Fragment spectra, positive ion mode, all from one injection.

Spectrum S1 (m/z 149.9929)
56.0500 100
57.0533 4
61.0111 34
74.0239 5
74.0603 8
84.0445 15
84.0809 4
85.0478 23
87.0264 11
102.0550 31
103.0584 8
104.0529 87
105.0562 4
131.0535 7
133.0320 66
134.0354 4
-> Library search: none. No confident formula. RT 0.2 min.

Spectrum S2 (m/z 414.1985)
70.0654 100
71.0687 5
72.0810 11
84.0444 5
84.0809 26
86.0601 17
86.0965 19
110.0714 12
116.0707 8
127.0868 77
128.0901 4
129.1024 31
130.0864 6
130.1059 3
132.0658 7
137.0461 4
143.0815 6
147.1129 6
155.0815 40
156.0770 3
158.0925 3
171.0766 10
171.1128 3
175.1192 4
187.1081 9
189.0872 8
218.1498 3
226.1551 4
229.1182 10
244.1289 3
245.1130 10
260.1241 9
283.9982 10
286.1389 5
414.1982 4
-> Tentative composition C17H28N5O7+. This ion alone may not settle the call. RT 0.4 min.
Peaks:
414.1982 C17H28N5O7+ precursor
286.1389 C12H20N3O5+ (C5H8N2O2 lost)
260.1241 C10H18N3O5+ (C7H10N2O2 lost)
245.1130 C10H17N2O5+ (C7H11N3O2 lost)
229.1182 C10H17N2O4+ (C7H11N3O3 lost)
189.0872 C7H13N2O4+
187.1081 C8H15N2O3+
171.0766 C7H11N2O3+
155.0815 C7H11N2O2+
147.1129 C6H15N2O2+
143.0815 C6H11N2O2+
132.0658 C5H10NO3+
130.0864 C6H12NO2+
129.1024 C6H13N2O+
127.0868 C6H11N2O+
116.0707 C5H10NO2+
110.0714 C5H8N3+
86.0965 C5H12N+
86.0601 C4H8NO+
84.0809 C5H10N+
84.0444 C4H6NO+
72.0810 C4H10N+
70.0654 C4H8N+

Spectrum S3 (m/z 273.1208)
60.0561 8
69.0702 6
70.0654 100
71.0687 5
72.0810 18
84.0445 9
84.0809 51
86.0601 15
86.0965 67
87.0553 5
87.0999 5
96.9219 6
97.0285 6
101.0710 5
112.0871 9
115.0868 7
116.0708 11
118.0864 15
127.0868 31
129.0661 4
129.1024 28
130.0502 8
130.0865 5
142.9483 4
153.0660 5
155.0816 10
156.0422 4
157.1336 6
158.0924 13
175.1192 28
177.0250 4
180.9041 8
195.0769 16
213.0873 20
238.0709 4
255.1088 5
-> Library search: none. No confident formula. Low-mass fragments fit 158.0924 C6H12N3O2+, 155.0816 C7H11N2O2+, 153.0660 C7H9N2O2+, 130.0502 C5H8NO3+, 129.1024 C6H13N2O+, 127.0868 C6H11N2O+, 118.0864 C5H12NO2+, 116.0708 C5H10NO2+, 115.0868 C5H11N2O+, 112.0871 C5H10N3+, 97.0285 C5H5O2+, 86.0965 C5H12N+, 86.0601 C4H8NO+, 84.0809 C5H10N+, 84.0445 C4H6NO+, 72.0810 C4H10N+, 70.0654 C4H8N+, 69.0702 C5H9+. Commonly read as 86.0965 (leucine or isoleucine immonium), 84.0809 (lysine or pipecolate immonium), 70.0654 (proline immonium), though other structures fit. RT 0.3 min.

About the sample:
Organism or sample type: Clostridium sporogenes
Mass spectrometer: Q Exactive
Preparation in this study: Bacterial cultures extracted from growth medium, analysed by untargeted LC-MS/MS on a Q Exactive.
Material: bacterial culture
Treatment: bile acids added
Time: 72 h
Strain: G000007625 | Clostridium sporogenes ATCC 15579
Data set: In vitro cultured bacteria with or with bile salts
